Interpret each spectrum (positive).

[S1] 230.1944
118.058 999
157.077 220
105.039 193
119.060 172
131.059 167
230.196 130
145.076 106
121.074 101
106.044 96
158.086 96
Unknown. It comes off at 2.3 min.

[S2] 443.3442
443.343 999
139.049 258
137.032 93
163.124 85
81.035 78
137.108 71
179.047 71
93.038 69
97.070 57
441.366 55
Small ions: 137.108 C8H13N2+. It comes off at 9.6 min.

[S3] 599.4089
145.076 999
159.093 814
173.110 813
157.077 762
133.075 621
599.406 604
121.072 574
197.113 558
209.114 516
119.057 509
Not annotated. It comes off at 7.9 min.

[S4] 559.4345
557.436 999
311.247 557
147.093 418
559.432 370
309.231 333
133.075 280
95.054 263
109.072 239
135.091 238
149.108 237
Not annotated. It comes off at 8.8 min.

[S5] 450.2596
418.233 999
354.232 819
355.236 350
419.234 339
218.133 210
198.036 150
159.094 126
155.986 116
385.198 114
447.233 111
Neutral losses: CH4O to 418.233. It comes off at 4.5 min.

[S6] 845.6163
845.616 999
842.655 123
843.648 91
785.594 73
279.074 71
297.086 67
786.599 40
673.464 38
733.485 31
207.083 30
Neutral losses: C2H4O2 to 785.594. It comes off at 11.7 min.

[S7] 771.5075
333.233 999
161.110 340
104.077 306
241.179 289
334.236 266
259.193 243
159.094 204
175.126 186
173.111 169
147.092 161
No confident match or formula. It comes off at 8.0 min.

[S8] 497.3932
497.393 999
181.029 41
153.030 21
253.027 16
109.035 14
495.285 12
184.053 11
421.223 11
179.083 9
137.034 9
Tentative formulas, best first: C23H54ClN6O3+ (score 0.45, explains 45%). Small ions: 153.030 C6H5N2O3+, 137.034 C6H5N2O2+. It comes off at 9.4 min.

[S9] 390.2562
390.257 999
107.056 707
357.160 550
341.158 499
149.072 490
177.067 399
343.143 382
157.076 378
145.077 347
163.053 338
Not annotated. It comes off at 1.2 min.

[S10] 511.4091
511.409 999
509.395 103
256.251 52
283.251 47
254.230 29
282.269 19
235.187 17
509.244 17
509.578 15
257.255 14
Unassigned. It comes off at 10.3 min.

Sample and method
Sample origin: Sarcophyton glaucum
Acquired on: maXis
Strain: S. glaucum clade D
Extract: dichloromethane-methanol (1:1)
Latitude and longitude as deposited: 7.31 N, 134.52 E
Method: C18 reverse phase, ESI positive, maXis
Setting: KB Channel
Material: soft coral crude extract
Project: Sarcophyton coral samples from Palau
Repository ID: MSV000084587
